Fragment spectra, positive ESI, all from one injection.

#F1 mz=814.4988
4–15 %:
85.1017 [C6H13+]; 336.3103
15–50 %:
89.0602 [C4H9O2+]; 133.0859 [C6H13O3+]; 320.2872
> 50 %:
151.0964 [C6H15O4+]; 319.2839 [C18H39O4+]
Assignment: C36H80NO14S2+; most likely C18H38O7S as [2M+NH4]+. No structure assigned. Class: Organic sulfuric acids and derivatives. Another ion of the same compound would help confirm this. Retention 5.3 min.

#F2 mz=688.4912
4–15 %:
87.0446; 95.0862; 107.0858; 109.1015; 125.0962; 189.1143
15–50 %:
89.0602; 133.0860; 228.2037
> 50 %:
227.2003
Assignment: Tentative formulas, best first: C37H71NO8P+, score 0.83. If right, neutral C37H70NO8P, [M+H]+. If C37H71NO8P+: peaks explained: 227.2003 C14H27O2+, 125.0962 C8H13O+, 109.1015 C8H13+, 107.0858 C8H11+, 95.0862 C7H11+, 87.0446 C4H7O2+. Retention 5.3 min.

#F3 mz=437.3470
4–15 %:
81.0705 [C6H9+]; 93.0703 [C7H9+]; 95.0859 [C7H11+]; 97.1015 [C7H13+]; 107.0858 [C8H11+]; 125.0962 [C8H13O+]; 177.1120 [C8H17O4+]
15–50 %:
85.1017 [C6H13+]; 133.0859 [C6H13O3+]
> 50 %:
89.0602 [C4H9O2+]
Assignment: C23H49O7+; most likely C23H48O7 as [M+H]+. No structure assigned. Retention 5.2 min.
Chance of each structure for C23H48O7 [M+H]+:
0.49 CCCCCCCCCCCOCCOCCOCCOCCOCCOCCO
0.51 other

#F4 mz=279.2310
15–50 %:
93.0703 [C7H9+]; 107.0858 [C8H11+]; 109.1014 [C8H13+]; 121.1013 [C9H13+]; 123.1169 [C9H15+]; 137.1324 [C10H17+]; 149.0233; 279.2311 [C18H31O2+ (precursor)]
> 50 %:
81.0704 [C6H9+]; 95.0860 [C7H11+]
Assignment: Probably FA 18:3, C18H30O2, as [M+H]+. Retention 5.3 min.

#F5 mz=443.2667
4–15 %:
90.0635; 107.0706 [C4H11O3+]; 151.0964 [C6H15O4+]; 177.1120 [C8H17O4+]; 364.3135
15–50 %:
85.1017 [C6H13+]; 133.0859 [C6H13O3+]; 195.1226 [C8H19O5+]; 363.3099 [C20H43O5+]
> 50 %:
89.0602 [C4H9O2+]
Assignment: [M+H]+ of C20H42O8S; probably CCCCCCCCCCCCOCCOCCOCCOCCOS(=O)(=O)O or a near isomer. Class: Organic sulfuric acids and derivatives. Retention 5.3 min.
Chance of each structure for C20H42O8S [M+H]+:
0.73 CCCCCCCCCCCCOCCOCCOCCOCCOS(=O)(=O)O
0.27 other

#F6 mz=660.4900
4–15 %:
83.0861 [C6H11+]; 87.0446 [C4H7O2+]; 90.0634; 117.0912 [C6H13O2+]; 229.2161 [C14H29O2+]; 273.2421 [C16H33O3+]
15–50 %:
85.1017 [C6H13+]; 177.1121 [C8H17O4+]
> 50 %:
89.0602 [C4H9O2+]; 133.0860 [C6H13O3+]
Assignment: [M+NH4]+ of C32H66O12; a weak lead is CCCCCCCCCCOCCOCCOCCOCCOCCOCCOCCOCCOCCOCCOCCO or something close to it. Class: Organooxygen compounds. Retention 5.2 min.
Chance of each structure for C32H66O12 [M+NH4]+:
0.57 CCCCCCCCCCOCCOCCOCCOCCOCCOCCOCCOCCOCCOCCOCCO
0.43 other

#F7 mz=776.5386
4–15 %:
87.0445 [C4H7O2+]; 101.0601 [C5H9O2+]; 145.0859 [C7H13O3+]; 177.1121 [C8H17O4+]; 341.2656
15–50 %:
89.0602 [C4H9O2+]; 133.0860 [C6H13O3+]; 228.2037
> 50 %:
227.2003 [C14H27O2+]
Assignment: Ion formula probably C37H78NO15+. Retention 5.2 min.
Chance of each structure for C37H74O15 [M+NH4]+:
0.05 CCCCCCCCCCCC(=O)OCCOCCOCCOCCOCC(O)COCCOCCOCCOCCOCCOCCOCCO (in silico)
0.03 CCCCCCCCCCCC(=O)OCCOCCOCCOCCOCCOCCOCCOCC(O)COCCOCCOCCOCCO (in silico)
0.03 CCCCCCCCCCCC(=O)OCCOCCOCCOCCOCCOCCOCCOCCOCCOCCOCCOCC(O)CO (in silico)
0.89 other

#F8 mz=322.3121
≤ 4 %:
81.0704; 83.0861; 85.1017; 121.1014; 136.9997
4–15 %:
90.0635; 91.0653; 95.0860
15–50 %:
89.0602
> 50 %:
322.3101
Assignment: Fragments with one fitting formula: 121.1014 C9H13+, 95.0860 C7H11+, 89.0602 C4H9O2+, 85.1017 C6H13+, 83.0861 C6H11+, 81.0704 C6H9+. Commonly read as 89.0602 (polyethylene glycol unit), though other structures fit. Retention 5.3 min.

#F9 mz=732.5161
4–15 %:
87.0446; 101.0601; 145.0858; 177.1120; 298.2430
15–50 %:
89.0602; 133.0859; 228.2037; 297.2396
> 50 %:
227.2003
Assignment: Fragments with one fitting formula: 145.0858 C7H13O3+, 133.0859 C6H13O3+, 89.0602 C4H9O2+. Commonly read as 133.0859 (polyethylene glycol unit), 89.0602 (polyethylene glycol unit), though other structures fit. Retention 5.2 min.

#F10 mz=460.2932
4–15 %:
85.1017 [C6H13+]; 107.0705 [C4H11O3+]; 151.0962 [C6H15O4+]; 177.1119 [C8H17O4+]; 257.2471 [C16H33O2+]
15–50 %:
133.0859 [C6H13O3+]; 195.1225 [C8H19O5+]; 364.3133
> 50 %:
89.0602 [C4H9O2+]; 363.3099 [C20H43O5+]
Assignment: [M+NH4]+ of C20H42O8S; probably CCCCCCCCCCCCOCCOCCOCCOCCOS(=O)(=O)O or a near isomer. Class: Organic sulfuric acids and derivatives. Retention 5.3 min.
Chance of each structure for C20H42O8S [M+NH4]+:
0.75 CCCCCCCCCCCCOCCOCCOCCOCCOS(=O)(=O)O
0.25 other

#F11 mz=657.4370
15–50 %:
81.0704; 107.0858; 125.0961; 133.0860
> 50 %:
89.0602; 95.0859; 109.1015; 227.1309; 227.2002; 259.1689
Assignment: Fragments with one fitting formula: 133.0860 C6H13O3+, 125.0961 C8H13O+, 109.1015 C8H13+, 107.0858 C8H11+, 95.0859 C7H11+, 89.0602 C4H9O2+, 81.0704 C6H9+. Commonly read as 133.0860 (polyethylene glycol unit), 89.0602 (polyethylene glycol unit), though other structures fit. Retention 5.2 min.

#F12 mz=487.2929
4–15 %:
90.0635; 151.0964 [C6H15O4+]; 177.1120 [C8H17O4+]; 257.2472 [C16H33O2+]; 408.3392
15–50 %:
85.1017 [C6H13+]; 239.1486 [C10H23O6+]; 407.3363 [C22H47O6+]
> 50 %:
89.0602 [C4H9O2+]; 133.0860 [C6H13O3+]
Assignment: [M+H]+ of C22H46O9S; a weak lead is C12-alkyl-5-ethoxy-sulfate, CCCCCCCCCCCCOCCOCCOCCOCCOCCOS(=O)(=O)O or something close to it. Class: Organic sulfuric acids and derivatives. Retention 5.3 min.
Chance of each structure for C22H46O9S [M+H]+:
0.62 C12-alkyl-5-ethoxy-sulfate, CCCCCCCCCCCCOCCOCCOCCOCCOCCOS(=O)(=O)O
0.38 other

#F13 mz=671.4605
4–15 %:
101.0600 [C5H9O2+]; 145.0859 [C7H13O3+]; 177.1122 [C8H17O4+]; 399.1784
15–50 %:
89.0602 [C4H9O2+]; 133.0859 [C6H13O3+]; 228.2037
> 50 %:
227.2003 [C14H27O2+]
Assignment: Ion formula probably C33H67O13+. Retention 5.2 min.

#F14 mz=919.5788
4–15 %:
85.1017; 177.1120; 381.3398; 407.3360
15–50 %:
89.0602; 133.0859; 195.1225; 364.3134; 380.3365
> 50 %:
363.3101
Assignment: Fragments with one fitting formula: 133.0859 C6H13O3+, 89.0602 C4H9O2+. Commonly read as 133.0859 (polyethylene glycol unit), 89.0602 (polyethylene glycol unit), though other structures fit. Retention 5.3 min.

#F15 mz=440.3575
4–15 %:
90.0634; 134.0893; 229.2160 [C14H29O2+]; 283.1747 [C12H27O7+]; 424.3345
15–50 %:
85.1017 [C6H13+]; 133.0859 [C6H13O3+]; 177.1120 [C8H17O4+]; 423.3311 [C22H47O7+]
> 50 %:
89.0602 [C4H9O2+]
Assignment: [M+NH4]+ of C22H46O7; a weak lead is CCCCCCCCCCOCCOCCOCCOCCOCCOCCO or something close to it. Class: Organooxygen compounds. Retention 5.2 min.
Chance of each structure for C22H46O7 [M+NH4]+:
0.40 CCCCCCCCCCOCCOCCOCCOCCOCCOCCO
0.06 CC(C)CCCCCCCOCCOCCOCCOCCOCCOCCO
0.54 other

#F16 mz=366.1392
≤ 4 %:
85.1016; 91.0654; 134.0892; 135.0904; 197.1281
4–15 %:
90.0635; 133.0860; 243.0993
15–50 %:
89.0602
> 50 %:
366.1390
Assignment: Ion formula probably C20H22NaO5+. The selected precursor is its M+1 isotope peak. Retention 5.3 min.

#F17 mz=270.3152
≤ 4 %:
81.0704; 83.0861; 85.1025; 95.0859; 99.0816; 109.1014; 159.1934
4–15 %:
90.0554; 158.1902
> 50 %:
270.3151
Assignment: Composition C18H40N+; not identified further. Retention 5.1 min.

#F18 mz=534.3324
4–15 %:
85.1017 [C6H13+]; 105.0337 [C7H5O+]; 150.0630; 177.1120 [C8H17O4+]; 438.3507
15–50 %:
133.0859 [C6H13O3+]; 193.0858 [C11H13O3+]; 437.3467 [C23H49O7+]
> 50 %:
89.0602 [C4H9O2+]; 149.0596 [C9H9O2+]
Assignment: Ion formula probably C23H52NO10S+. This scan alone may not settle the call. Retention 5.2 min.
Chance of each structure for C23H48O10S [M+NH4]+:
0.10 CCCCCCCCCCCOCCOCCOCCOCCOCCOCCOS(=O)(=O)O (in silico)
0.90 other

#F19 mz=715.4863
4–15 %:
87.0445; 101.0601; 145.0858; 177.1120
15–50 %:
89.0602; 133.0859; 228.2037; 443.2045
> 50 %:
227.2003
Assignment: Tentative formulas, best first: C39H68N2NaO8+, score 0.14. Fragments with one fitting formula: 133.0859 C6H13O3+, 101.0601 C5H9O2+, 89.0602 C4H9O2+, 87.0445 C4H7O2+. Commonly read as 133.0859 (polyethylene glycol unit), 89.0602 (polyethylene glycol unit), though other structures fit. Retention 5.2 min.

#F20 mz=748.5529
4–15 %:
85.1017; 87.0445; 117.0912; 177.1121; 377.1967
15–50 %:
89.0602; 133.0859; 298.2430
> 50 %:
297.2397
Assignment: Fragments with one fitting formula: 133.0859 C6H13O3+, 89.0602 C4H9O2+, 87.0445 C4H7O2+, 85.1017 C6H13+. Commonly read as 133.0859 (polyethylene glycol unit), 89.0602 (polyethylene glycol unit), though other structures fit. Retention 5.2 min.

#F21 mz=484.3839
4–15 %:
117.0911 [C6H13O2+]; 229.2160 [C14H29O2+]; 273.2422; 327.2009 [C14H31O8+]; 468.3613
15–50 %:
85.1017 [C6H13+]; 177.1120 [C8H17O4+]; 467.3579 [C24H51O8+]
> 50 %:
89.0602 [C4H9O2+]; 133.0859 [C6H13O3+]
Assignment: [M+NH4]+ of C24H50O8; a weak lead is CCCCCCCCCCOCCOCCOCCOCCOCCOCCOCCO or something close to it. Class: Organooxygen compounds. Retention 5.2 min.
Chance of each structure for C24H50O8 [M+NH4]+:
0.51 CCCCCCCCCCOCCOCCOCCOCCOCCOCCOCCO
0.49 other

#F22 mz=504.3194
4–15 %:
90.0635; 134.0892; 177.1120 [C8H17O4+]; 257.2471 [C16H33O2+]
15–50 %:
85.1017 [C6H13+]; 239.1487 [C10H23O6+]; 408.3398
> 50 %:
89.0602 [C4H9O2+]; 133.0860 [C6H13O3+]; 407.3364 [C22H47O6+]
Assignment: [M+NH4]+ of C22H46O9S; probably C12-alkyl-5-ethoxy-sulfate, CCCCCCCCCCCCOCCOCCOCCOCCOCCOS(=O)(=O)O or a near isomer. Class: Organic sulfuric acids and derivatives. Retention 5.3 min.
Chance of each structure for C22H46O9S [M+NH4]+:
0.74 C12-alkyl-5-ethoxy-sulfate, CCCCCCCCCCCCOCCOCCOCCOCCOCCOS(=O)(=O)O
0.26 other

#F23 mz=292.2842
4–15 %:
108.0738; 276.2611
15–50 %:
85.1017 [C6H13+]; 275.2578 [C16H35O3+]
> 50 %:
89.0602; 107.0705 [C4H11O3+]
Assignment: [M+NH4]+ of C16H34O3; a weak lead is 2-(2-dodecoxyethoxy)ethanol, CCCCCCCCCCCCOCCOCCO or something close to it. Class: Organooxygen compounds. Retention 5.2 min.
Chance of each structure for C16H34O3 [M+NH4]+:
0.54 2-(2-dodecoxyethoxy)ethanol, CCCCCCCCCCCCOCCOCCO
0.04 2-[2-(10-methylundecoxy)ethoxy]ethanol, CC(C)CCCCCCCCCOCCOCCO
0.03 2-[2-(9-methylundecoxy)ethoxy]ethanol, CCC(C)CCCCCCCCOCCOCCO
0.39 other

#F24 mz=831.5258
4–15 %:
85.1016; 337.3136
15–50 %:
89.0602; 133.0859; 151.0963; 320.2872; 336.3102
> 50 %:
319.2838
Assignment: Fragments with one fitting formula: 133.0859 C6H13O3+, 89.0602 C4H9O2+. Commonly read as 133.0859 (polyethylene glycol unit), 89.0602 (polyethylene glycol unit), though other structures fit. Retention 5.3 min.

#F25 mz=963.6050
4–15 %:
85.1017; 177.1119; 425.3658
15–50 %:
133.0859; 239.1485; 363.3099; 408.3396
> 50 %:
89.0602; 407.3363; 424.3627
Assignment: Fragments with one fitting formula: 133.0859 C6H13O3+, 89.0602 C4H9O2+, 85.1017 C6H13+. Commonly read as 133.0859 (polyethylene glycol unit), 89.0602 (polyethylene glycol unit), though other structures fit. Retention 5.3 min.

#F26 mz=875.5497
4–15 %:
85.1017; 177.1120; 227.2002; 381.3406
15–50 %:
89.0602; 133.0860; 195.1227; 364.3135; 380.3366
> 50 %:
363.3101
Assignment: Fragments with one fitting formula: 133.0860 C6H13O3+, 89.0602 C4H9O2+. Commonly read as 133.0860 (polyethylene glycol unit), 89.0602 (polyethylene glycol unit), though other structures fit. Retention 5.3 min.

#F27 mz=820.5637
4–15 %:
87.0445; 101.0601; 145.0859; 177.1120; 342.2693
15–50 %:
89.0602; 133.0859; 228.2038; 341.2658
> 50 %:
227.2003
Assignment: Fragments with one fitting formula: 133.0859 C6H13O3+, 89.0602 C4H9O2+, 87.0445 C4H7O2+. Commonly read as 133.0859 (polyethylene glycol unit), 89.0602 (polyethylene glycol unit), though other structures fit. Retention 5.2 min.

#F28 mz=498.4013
4–15 %:
81.0705 [C6H9+]; 95.0859 [C7H11+]; 107.0858 [C8H11+]; 327.2011 [C14H31O8+]; 481.3747 [C25H53O8+]
15–50 %:
85.1016 [C6H13+]; 177.1121 [C8H17O4+]; 227.2002 [C14H27O2+]
> 50 %:
89.0602 [C4H9O2+]; 133.0859 [C6H13O3+]
Assignment: [M+NH4]+ of C25H52O8; a weak lead is CCCCCCCCCCCOCCOCCOCCOCCOCCOCCOCCO or something close to it. Class: Organooxygen compounds. Retention 5.2 min.
Chance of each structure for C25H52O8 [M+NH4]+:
0.52 CCCCCCCCCCCOCCOCCOCCOCCOCCOCCOCCO
0.48 other

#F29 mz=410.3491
4–15 %:
95.0860 [C7H11+]; 177.1142; 308.2942 [C20H38NO+]
15–50 %:
85.1017 [C6H13+]; 93.0703 [C7H9+]; 199.1690 [C12H23O2+]; 239.1485 [C10H23O6+]; 393.3201 [C21H45O6+]
> 50 %:
89.0602; 133.0859
Assignment: [M+NH4]+ of C21H44O6; a weak lead is 2-[2-[2-[2-(2-undecoxyethoxy)ethoxy]ethoxy]ethoxy]ethanol, CCCCCCCCCCCOCCOCCOCCOCCOCCO or something close to it. Retention 5.1 min.
Chance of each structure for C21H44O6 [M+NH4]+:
0.41 2-[2-[2-[2-(2-undecoxyethoxy)ethoxy]ethoxy]ethoxy]ethanol, CCCCCCCCCCCOCCOCCOCCOCCOCCO
0.59 other

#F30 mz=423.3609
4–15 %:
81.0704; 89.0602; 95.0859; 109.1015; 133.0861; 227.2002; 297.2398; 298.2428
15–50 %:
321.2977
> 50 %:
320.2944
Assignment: Fragments with one fitting formula: 133.0861 C6H13O3+, 109.1015 C8H13+, 95.0859 C7H11+, 89.0602 C4H9O2+, 81.0704 C6H9+. Retention 5.2 min.

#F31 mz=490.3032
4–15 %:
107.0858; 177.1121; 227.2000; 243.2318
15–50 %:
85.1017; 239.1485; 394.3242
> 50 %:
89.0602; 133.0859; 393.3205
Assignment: Fragments with one fitting formula: 133.0859 C6H13O3+, 107.0858 C8H11+, 89.0602 C4H9O2+, 85.1017 C6H13+. Commonly read as 133.0859 (polyethylene glycol unit), 89.0602 (polyethylene glycol unit), though other structures fit. Retention 5.1 min.

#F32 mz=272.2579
4–15 %:
81.0690 [C6H9+]; 109.0998; 123.1169 [C9H15+]; 211.2054 [C14H27O+]
15–50 %:
85.1002; 95.0844; 254.2475 [C16H32NO+]; 256.2350
> 50 %:
255.2311 [C16H31O2+]; 272.2580 [C16H34NO2+ (precursor)]
Assignment: Ion formula probably C16H34NO2+. This scan alone may not settle the call. Retention 5.3 min.

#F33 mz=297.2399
≤ 4 %:
135.1167 [C10H15+]
4–15 %:
81.0704 [C6H9+]; 83.0860 [C6H11+]; 93.0703 [C7H9+]; 95.0859 [C7H11+]; 97.1016 [C7H13+]; 107.0858 [C8H11+]; 109.1014 [C8H13+]; 121.1013 [C9H13+]
> 50 %:
297.2398 [C16H34NaO3+ (precursor)]
Assignment: [M+Na]+ of C16H34O3; a weak lead is 2-(2-dodecoxyethoxy)ethanol, CCCCCCCCCCCCOCCOCCO or something close to it. Class: Organooxygen compounds. Another ion of the same compound would help confirm this. Retention 5.2 min.

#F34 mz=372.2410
4–15 %:
85.1017 [C6H13+]; 108.0738; 268.2631; 276.2610
15–50 %:
89.0602 [C4H9O2+]; 275.2578 [C16H35O3+]
> 50 %:
107.0705 [C4H11O3+]
Assignment: [M+NH4]+ of C16H34O6S; probably 2-(2-dodecoxyethoxy)ethyl hydrogen sulfate, CCCCCCCCCCCCOCCOCCOS(=O)(=O)O or a near isomer. Retention 5.2 min.
Chance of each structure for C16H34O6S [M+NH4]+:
0.75 2-(2-dodecoxyethoxy)ethyl hydrogen sulfate, CCCCCCCCCCCCOCCOCCOS(=O)(=O)O
0.25 other

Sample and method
Listed for the study as a whole: Homo sapiens, environmental samples
Acquired on: Orbitrap (Q-Exactive)
Study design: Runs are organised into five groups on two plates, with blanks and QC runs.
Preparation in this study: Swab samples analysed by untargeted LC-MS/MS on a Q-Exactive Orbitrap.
Material: swab
